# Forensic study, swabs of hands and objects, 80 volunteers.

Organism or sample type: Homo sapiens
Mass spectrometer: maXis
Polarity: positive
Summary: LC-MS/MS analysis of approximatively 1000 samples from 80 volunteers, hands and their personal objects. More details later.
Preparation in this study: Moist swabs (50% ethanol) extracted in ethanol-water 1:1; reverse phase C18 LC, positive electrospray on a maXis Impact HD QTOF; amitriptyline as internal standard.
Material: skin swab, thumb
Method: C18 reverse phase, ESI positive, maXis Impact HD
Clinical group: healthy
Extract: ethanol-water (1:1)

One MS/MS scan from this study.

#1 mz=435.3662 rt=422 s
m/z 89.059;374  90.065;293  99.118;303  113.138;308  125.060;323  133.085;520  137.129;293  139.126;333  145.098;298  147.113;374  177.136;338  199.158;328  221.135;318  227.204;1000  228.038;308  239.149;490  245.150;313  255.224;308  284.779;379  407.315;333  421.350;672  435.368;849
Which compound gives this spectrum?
Tentative composition C24H51O6+. This spectrum alone may not be enough to confirm it. Some main peaks are unassigned, so the spectrum may be mixed.
